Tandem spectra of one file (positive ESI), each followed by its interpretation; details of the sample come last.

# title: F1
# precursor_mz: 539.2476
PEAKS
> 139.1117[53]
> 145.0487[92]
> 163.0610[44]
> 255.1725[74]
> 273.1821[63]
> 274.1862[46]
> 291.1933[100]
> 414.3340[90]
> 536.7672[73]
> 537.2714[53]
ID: Ion formula probably C27H39O11+. Much of the strong signal is not assigned to this ion. RT = 3.4 min

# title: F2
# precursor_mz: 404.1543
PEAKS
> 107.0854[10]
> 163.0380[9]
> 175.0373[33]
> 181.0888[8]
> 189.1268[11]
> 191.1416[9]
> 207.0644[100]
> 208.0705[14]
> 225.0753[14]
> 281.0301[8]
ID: By mass alone: 107.0854 C8H11+. RT = 2.3 min

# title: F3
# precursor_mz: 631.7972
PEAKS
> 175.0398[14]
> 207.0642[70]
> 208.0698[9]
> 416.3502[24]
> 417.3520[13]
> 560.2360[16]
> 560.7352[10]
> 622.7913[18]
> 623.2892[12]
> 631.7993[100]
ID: Unassigned. RT = 3.7 min

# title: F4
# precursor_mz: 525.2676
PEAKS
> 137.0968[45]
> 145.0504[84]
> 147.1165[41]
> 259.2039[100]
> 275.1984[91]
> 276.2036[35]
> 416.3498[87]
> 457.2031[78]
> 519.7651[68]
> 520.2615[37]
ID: By mass alone: 147.1165 C11H15+, 137.0968 C9H13O+. RT = 3.7 min

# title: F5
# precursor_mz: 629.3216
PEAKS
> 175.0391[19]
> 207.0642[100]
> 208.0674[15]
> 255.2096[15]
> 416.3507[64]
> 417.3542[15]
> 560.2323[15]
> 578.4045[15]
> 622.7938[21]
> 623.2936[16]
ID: Unknown. RT = 3.7 min

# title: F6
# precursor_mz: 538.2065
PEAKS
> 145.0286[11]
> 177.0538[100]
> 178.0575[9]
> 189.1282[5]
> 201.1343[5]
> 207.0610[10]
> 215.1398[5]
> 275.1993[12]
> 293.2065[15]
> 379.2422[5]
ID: Ion formula probably C29H32NO9+. RT = 3.9 min.
Assigned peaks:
145.0286 C9H5O2+
177.0538 C10H9O3+
189.1282 C13H17O+

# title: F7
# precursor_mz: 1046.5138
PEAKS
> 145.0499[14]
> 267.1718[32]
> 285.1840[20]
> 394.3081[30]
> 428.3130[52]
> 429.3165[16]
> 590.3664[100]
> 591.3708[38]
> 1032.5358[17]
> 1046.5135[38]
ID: Ion C50H80NO22+, likely [M+H]+ of C50H79NO22; structure open. RT = 3.1 min.
Assigned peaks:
145.0499 C6H9O4+
285.1840 C19H25O2+
1046.5135 precursor

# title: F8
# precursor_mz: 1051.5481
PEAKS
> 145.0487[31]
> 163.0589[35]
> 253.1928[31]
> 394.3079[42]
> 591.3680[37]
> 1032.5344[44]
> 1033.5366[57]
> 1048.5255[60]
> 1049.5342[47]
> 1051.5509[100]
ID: Ion C50H84NO22+, likely [M+H]+ of C50H83NO22; structure open. Class: Steroids and steroid derivatives. What was isolated is the M+1 isotope of that ion. RT = 3.1 min

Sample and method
Source: Solanum lycopersicum
Mass spectrometer: maXis
Study design: Untargeted LC-MS/MS metabolomics of dissected aerial tissues (leaf, stem, flower, fruit, petiole) of tomato, pepper and Bluewitch nightshade plants, to map metabolite distribution across plant parts for 3D imaging. Tissue types are compared within each species.
Preparation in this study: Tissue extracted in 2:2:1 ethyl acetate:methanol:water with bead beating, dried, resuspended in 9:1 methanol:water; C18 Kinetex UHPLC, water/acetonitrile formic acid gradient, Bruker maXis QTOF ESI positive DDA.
Method: maXis QTOF, C18, positive mode
Material: petiole
Title: 3D Nightshade MaXis
Tags: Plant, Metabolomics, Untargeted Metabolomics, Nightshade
